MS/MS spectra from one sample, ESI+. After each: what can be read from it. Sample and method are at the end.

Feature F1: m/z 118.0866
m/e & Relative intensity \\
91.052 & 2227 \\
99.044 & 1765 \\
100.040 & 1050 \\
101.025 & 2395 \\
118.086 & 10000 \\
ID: The ion is C5H12NO2+. This scan alone may not settle the call. It comes off at 4.0 min.

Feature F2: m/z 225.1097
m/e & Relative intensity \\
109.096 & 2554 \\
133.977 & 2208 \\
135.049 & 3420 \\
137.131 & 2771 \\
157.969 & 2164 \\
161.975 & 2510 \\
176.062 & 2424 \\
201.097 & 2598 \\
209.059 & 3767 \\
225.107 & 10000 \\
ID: Tentative composition C10H18NaO4+. This ion alone may not settle the call. Much of the strong signal is not assigned to this ion. It comes off at 4.0 min.

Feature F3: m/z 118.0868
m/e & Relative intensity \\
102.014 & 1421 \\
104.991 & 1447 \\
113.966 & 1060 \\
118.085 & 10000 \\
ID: The ion is C5H12NO2+. This scan alone may not settle the call. It comes off at 4.0 min.

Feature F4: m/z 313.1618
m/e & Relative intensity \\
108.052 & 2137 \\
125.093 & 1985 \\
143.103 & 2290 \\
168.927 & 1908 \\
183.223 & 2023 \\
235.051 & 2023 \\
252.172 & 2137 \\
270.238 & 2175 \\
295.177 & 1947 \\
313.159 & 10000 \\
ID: Tentative composition C14H26NaO6+. This ion alone may not settle the call. Much of the strong signal is not assigned to this ion. It comes off at 4.0 min.

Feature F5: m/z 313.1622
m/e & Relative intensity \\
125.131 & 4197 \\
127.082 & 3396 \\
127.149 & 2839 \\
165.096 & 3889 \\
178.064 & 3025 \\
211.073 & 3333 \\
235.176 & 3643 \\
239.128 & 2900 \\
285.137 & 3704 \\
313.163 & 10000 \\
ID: Tentative composition C14H26NaO6+. This ion alone may not settle the call. Much of the strong signal is not assigned to this ion. It comes off at 4.0 min.

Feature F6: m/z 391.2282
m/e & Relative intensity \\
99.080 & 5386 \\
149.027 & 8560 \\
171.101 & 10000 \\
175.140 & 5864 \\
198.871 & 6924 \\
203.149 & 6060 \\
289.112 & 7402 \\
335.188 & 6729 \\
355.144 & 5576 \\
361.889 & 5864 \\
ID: Tentative composition C20H33F2O5+. This scan alone may not settle the call. Much of the strong signal is not assigned to this ion. It comes off at 4.1 min.

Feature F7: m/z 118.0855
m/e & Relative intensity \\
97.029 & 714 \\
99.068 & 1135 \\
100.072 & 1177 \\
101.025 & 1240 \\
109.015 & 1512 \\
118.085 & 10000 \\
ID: The ion is C5H12NO2+. This scan alone may not settle the call. It comes off at 4.1 min.

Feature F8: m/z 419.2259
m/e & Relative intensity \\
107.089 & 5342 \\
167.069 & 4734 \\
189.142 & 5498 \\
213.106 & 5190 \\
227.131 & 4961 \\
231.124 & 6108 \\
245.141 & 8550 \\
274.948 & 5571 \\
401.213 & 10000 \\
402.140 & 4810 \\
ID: Tentative composition C20H35O9+. This scan alone may not settle the call. Much of the strong signal is not assigned to this ion. It comes off at 4.2 min.

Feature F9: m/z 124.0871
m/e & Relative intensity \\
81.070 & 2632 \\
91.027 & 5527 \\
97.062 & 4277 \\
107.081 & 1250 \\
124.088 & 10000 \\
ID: C6H10N3+; most likely C6H9N3 as [M+H]+. No structure assigned. It comes off at 4.2 min.

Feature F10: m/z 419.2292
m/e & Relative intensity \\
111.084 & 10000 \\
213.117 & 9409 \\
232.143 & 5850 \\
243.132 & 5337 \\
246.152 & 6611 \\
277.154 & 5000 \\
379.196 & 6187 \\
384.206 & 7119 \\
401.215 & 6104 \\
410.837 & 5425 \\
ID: The ion is C20H35O9+. This scan alone may not settle the call. Much of the strong signal is not assigned to this ion. It comes off at 4.2 min.

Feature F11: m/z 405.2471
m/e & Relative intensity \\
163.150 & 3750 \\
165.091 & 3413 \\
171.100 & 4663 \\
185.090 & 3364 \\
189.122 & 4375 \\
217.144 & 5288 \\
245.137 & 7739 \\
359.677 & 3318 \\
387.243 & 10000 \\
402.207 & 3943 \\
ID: Tentative composition C21H35F2O5+. This scan alone may not settle the call. It comes off at 4.2 min.

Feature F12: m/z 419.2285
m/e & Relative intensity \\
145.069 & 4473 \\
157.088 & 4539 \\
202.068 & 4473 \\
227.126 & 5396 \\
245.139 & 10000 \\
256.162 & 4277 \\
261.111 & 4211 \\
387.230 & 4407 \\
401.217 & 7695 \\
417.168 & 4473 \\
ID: The ion is C20H35O9+. This scan alone may not settle the call. Much of the strong signal is not assigned to this ion. It comes off at 4.2 min.

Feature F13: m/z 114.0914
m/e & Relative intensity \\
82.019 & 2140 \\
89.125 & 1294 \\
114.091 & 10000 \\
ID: Tentative composition C6H12NO+. This scan alone may not settle the call. It comes off at 4.3 min.

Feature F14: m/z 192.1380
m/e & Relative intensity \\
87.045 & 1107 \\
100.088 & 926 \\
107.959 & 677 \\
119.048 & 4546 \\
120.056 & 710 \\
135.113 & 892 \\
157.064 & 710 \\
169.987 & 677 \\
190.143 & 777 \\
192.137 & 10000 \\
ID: The ion is C12H18NO+. It comes off at 4.3 min.

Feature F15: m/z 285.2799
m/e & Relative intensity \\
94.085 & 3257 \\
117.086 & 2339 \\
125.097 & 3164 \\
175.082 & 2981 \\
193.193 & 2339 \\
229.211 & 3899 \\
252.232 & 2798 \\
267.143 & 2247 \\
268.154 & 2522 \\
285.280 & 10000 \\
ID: Tentative composition C18H37O2+. This scan alone may not settle the call. Much of the strong signal is not assigned to this ion. It comes off at 4.4 min.

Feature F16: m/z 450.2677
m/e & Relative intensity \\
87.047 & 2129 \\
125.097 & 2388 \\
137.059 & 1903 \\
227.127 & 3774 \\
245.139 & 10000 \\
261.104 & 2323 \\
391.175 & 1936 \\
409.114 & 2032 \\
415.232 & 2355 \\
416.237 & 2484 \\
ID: The ion is C21H40NO9+. This scan alone may not settle the call. It comes off at 4.4 min.

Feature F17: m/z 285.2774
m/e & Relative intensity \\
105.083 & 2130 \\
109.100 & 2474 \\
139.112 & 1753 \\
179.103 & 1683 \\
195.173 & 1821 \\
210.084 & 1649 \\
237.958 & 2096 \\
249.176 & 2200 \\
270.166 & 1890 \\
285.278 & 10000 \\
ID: Tentative composition C18H37O2+. This scan alone may not settle the call. Much of the strong signal is not assigned to this ion. It comes off at 4.4 min.

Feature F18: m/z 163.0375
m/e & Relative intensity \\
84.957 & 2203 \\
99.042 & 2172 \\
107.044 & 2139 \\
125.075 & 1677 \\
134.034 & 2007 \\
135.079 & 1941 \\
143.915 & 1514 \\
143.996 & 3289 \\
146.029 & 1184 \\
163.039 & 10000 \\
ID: Tentative composition C9H7O3+. This scan alone may not settle the call. Much of the strong signal is not assigned to this ion. It comes off at 4.6 min.

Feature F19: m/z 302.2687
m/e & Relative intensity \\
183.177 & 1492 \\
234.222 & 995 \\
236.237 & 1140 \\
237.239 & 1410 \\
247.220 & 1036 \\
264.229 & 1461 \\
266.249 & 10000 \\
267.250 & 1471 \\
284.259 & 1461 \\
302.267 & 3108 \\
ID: Tentative composition C17H36NO3+. Confidence 0.81. It comes off at 4.7 min.
Peaks: 302.267 C17H36NO3+ precursor; 284.259 C17H34NO2+ (H2O lost); 266.249 C17H32NO+ (2 H2O lost); 236.237 C16H30N+ (CH6O3 lost); 234.222 C16H28N+ (CH8O3 lost)

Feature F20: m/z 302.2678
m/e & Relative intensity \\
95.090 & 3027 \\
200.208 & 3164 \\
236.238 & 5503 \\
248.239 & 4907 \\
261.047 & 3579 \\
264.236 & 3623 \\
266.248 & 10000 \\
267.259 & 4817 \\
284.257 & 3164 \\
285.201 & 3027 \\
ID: Tentative composition C17H36NO3+. Much of the strong signal is not assigned to this ion. It comes off at 4.7 min.

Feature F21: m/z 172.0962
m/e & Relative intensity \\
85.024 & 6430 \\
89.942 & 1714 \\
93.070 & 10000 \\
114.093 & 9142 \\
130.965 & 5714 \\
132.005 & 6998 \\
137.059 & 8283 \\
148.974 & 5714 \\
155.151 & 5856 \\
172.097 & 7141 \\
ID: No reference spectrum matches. Ranked ion formulas (unconfirmed): C8H14NO3+ 0.45. Precursor loses H2O + NH3 to 137.059. Low-mass fragments fit 114.093 C6H12NO+. It comes off at 4.7 min.

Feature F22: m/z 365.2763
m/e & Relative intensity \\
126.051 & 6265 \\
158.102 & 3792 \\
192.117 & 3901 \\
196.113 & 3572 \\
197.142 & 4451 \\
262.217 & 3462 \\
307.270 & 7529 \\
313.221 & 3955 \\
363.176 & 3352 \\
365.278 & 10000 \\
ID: Tentative composition C19H38N2NaO3+. This scan alone may not settle the call. It comes off at 4.8 min.

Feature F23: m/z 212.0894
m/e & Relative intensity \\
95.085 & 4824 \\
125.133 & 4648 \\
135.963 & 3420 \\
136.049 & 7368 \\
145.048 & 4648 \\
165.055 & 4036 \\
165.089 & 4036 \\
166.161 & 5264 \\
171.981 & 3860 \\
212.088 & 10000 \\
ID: Tentative composition C8H15NNaO4+. This ion alone may not settle the call. It comes off at 4.8 min.

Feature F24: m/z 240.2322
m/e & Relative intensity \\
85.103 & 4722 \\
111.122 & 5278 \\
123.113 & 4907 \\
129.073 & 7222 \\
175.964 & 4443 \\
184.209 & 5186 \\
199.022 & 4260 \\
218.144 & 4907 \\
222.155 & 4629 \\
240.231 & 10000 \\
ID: Tentative composition C15H30NO+. May be an in-source fragment. Much of the strong signal is not assigned to this ion. It comes off at 4.8 min.

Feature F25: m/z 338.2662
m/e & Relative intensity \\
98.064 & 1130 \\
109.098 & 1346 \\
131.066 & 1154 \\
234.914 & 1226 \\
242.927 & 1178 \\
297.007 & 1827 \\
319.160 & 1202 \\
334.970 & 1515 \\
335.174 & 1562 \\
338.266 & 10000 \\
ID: Tentative composition C18H37NNaO3+. This ion alone may not settle the call. It comes off at 4.9 min.

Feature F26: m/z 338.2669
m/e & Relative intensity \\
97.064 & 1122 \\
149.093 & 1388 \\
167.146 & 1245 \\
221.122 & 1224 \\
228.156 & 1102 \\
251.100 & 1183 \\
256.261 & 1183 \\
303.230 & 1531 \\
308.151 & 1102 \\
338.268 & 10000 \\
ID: Tentative composition C18H37NNaO3+. This ion alone may not settle the call. It comes off at 4.9 min.

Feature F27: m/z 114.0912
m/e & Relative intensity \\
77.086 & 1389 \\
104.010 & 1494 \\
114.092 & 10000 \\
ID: Tentative composition C6H12NO+. This scan alone may not settle the call. It comes off at 5.0 min.

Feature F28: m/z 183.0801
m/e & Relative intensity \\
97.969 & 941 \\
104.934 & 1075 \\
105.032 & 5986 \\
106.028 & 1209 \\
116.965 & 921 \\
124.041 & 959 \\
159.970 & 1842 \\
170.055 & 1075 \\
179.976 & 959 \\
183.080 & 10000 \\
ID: The ion is C13H11O+. This scan alone may not settle the call. Much of the strong signal is not assigned to this ion. It comes off at 5.1 min.

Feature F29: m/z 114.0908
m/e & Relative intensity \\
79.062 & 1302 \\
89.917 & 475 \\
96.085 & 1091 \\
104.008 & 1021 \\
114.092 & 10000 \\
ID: Tentative composition C6H12NO+. This scan alone may not settle the call. It comes off at 5.2 min.

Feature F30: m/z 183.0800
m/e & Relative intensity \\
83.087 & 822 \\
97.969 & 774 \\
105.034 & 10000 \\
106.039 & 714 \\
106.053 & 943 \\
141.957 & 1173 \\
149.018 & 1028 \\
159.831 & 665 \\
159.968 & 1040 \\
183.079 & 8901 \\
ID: Likely Benzophenone, O=C(c1ccccc1)c1ccccc1 (C13H10O, [M+H]+). Likely class: Benzene and substituted derivatives. Confidence 0.89. It comes off at 5.2 min.
Peaks: 183.079 C13H11O+ precursor; 105.034 C7H5O+ benzoyl
Possible structures for C13H10O [M+H]+ (probability): Benzophenone, O=C(c1ccccc1)c1ccccc1: 0.89; not listed: 0.11

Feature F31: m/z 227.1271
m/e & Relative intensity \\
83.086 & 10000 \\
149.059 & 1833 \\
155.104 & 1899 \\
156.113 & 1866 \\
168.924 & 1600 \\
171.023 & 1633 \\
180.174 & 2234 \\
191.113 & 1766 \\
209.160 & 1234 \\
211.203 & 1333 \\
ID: Tentative composition C12H19O4+. Confidence 0.65. It comes off at 5.3 min.
Peaks: 149.059 C9H9O2+ (C3H10O2 lost); 83.086 C6H11+
Possible structures for C12H18O4 [M+H]+ (probability): 1,6-Bis(acryloyloxy)hexane, C=CC(=O)OCCCCCCOC(=O)C=C: 0.23; (3-methyl-5-prop-2-enoyloxypentyl) prop-2-enoate, C=CC(=O)OCCC(C)CCOC(=O)C=C: 0.04; not listed: 0.73

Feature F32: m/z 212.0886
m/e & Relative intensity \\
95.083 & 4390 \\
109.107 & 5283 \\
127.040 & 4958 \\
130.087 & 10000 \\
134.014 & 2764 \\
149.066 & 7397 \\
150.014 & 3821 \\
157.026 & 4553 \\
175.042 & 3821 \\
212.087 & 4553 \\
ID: Tentative composition C8H15NNaO4+. This ion alone may not settle the call. It comes off at 5.3 min.

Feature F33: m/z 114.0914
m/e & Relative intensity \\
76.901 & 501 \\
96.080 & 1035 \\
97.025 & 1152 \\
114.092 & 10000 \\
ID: C6H12NO+; most likely C6H11NO as [M+H]+. No structure assigned. It comes off at 5.3 min.

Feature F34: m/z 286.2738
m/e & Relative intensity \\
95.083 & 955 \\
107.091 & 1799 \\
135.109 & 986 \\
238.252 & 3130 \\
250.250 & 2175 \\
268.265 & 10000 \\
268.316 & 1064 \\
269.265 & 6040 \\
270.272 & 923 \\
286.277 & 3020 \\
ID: C17H36NO2+; most likely C17H35NO2 as [M+H]+. No structure assigned. Confidence 0.79. It comes off at 5.3 min.
Peaks: 286.277 C17H36NO2+ precursor; 268.265 C17H34NO+ (H2O lost); 250.250 C17H32N+ (2 H2O lost); 238.252 C16H32N+ (CH4O2 lost)

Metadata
Organism or sample type: Homo sapiens
Instrument: maXis
Clinical group: healthy
Time: week 0
Method: C18 positive ESI, maXis Q-TOF
Treatment: personal products before study
Material: skin swab, Foot
Title: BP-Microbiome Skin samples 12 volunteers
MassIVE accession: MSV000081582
